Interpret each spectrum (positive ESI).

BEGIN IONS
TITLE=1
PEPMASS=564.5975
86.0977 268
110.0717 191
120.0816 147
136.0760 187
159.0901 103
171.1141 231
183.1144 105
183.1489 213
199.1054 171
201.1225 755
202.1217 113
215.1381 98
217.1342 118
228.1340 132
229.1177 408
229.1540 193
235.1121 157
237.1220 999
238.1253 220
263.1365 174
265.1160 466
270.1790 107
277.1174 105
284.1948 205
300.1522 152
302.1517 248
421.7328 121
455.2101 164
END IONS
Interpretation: Low-mass fragments fit 136.0760 C8H10NO+, 120.0816 C8H10N+. Often a marker: 136.0760 (tyrosine immonium); isomers are possible. It comes off at 230 s.

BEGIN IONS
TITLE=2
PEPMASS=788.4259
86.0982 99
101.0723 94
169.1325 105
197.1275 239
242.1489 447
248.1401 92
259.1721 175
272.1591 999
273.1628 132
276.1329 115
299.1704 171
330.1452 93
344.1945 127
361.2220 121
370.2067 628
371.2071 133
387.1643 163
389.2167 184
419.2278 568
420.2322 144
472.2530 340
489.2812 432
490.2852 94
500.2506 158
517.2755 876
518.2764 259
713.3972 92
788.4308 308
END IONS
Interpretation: Ion formula probably C37H58N9O10+. Confidence 0.53. It comes off at 235 s.
Fragment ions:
788.4308 C37H58N9O10+ precursor
713.3972 C35H53N8O8+ loss of C2H5NO2
248.1401 C13H18N3O2+
242.1489 C11H20N3O3+
197.1275 C10H17N2O2+
169.1325 C9H17N2O+

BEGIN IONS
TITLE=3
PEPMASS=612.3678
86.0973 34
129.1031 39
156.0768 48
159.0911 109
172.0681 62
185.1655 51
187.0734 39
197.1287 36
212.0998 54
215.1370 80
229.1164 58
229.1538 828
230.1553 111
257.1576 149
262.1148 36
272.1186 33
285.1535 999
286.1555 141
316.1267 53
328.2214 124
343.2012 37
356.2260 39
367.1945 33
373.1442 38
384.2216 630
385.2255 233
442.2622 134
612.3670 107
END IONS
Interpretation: Likely formula C28H49N7O8 ([M+H]+, ion C28H50N7O8+). Confidence 0.87. It comes off at 231 s.
Fragment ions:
612.3670 C28H50N7O8+ precursor
442.2622 C15H36N7O8+ loss of C13H14
285.1535 C11H25O8+
257.1576 C6H21N6O5+
229.1538 C11H21N2O3+
185.1655 C10H21N2O+
159.0911 C10H11N2+
156.0768 C6H10N3O2+

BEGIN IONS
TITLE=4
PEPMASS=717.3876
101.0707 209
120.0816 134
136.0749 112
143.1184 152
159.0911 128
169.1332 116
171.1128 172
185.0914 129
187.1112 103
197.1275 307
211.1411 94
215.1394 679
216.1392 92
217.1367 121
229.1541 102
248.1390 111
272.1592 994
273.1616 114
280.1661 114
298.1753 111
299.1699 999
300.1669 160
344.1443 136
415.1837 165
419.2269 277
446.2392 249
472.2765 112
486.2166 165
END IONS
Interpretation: Low-mass fragments fit 159.0911 C10H11N2+, 143.1184 C7H15N2O+, 120.0816 C8H10N+, 101.0707 C4H9N2O+. It comes off at 233 s.

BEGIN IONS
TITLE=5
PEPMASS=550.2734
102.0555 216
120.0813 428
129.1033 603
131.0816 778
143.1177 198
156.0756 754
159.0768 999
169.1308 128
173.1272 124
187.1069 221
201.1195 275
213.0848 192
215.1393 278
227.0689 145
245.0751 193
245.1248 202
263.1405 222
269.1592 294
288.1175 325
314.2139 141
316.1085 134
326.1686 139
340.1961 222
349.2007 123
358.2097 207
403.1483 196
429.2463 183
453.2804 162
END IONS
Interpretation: Low-mass fragments fit 131.0816 C5H11N2O2+, 120.0813 C8H10N+, 102.0555 C4H8NO2+. Often a marker: 120.0813 (phenylalanine immonium); isomers are possible. It comes off at 228 s.

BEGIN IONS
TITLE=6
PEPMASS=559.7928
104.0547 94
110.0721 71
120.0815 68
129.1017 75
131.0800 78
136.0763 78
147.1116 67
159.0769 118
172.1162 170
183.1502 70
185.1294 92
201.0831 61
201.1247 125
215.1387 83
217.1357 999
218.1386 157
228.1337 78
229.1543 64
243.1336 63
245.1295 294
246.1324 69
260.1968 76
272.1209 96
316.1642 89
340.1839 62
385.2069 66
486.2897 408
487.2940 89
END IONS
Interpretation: Low-mass fragments fit 136.0763 C8H10NO+, 120.0815 C8H10N+. It comes off at 225 s.

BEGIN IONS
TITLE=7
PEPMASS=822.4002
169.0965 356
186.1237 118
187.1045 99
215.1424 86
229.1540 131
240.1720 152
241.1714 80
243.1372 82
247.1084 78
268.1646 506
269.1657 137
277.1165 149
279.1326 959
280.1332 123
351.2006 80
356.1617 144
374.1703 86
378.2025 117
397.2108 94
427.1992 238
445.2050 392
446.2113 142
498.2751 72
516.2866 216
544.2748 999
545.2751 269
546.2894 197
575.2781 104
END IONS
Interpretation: Likely formula C41H55N7O11 ([M+H]+, ion C41H56N7O11+). Likely class: Carboxylic acids and derivatives. Confidence 0.85. It comes off at 236 s.
Fragment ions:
397.2108 C23H29N2O4+
268.1646 C13H22N3O3+
247.1084 C13H15N2O3+
243.1372 C16H19O2+
229.1540 C11H21N2O3+
215.1424 C15H19O+
186.1237 C8H16N3O2+
169.0965 C8H13N2O2+

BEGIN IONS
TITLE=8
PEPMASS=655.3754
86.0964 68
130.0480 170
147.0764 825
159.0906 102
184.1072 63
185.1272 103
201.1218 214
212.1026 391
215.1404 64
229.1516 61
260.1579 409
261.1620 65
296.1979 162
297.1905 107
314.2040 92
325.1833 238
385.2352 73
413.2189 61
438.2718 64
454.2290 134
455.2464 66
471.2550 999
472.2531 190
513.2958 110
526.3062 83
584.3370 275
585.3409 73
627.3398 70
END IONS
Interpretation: Low-mass fragments fit 147.0764 C5H11N2O3+, 86.0964 C5H12N+. It comes off at 231 s.

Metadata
Organism or sample type: Mus musculus
Acquired on: maXis 4G
Preparation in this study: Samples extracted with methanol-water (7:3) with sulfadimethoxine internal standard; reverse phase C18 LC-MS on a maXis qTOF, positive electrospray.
Treatment: vehicle
Material: jejunum
Extract: methanol-water (7:3)
Study: Bile acids gavage experiment
MassIVE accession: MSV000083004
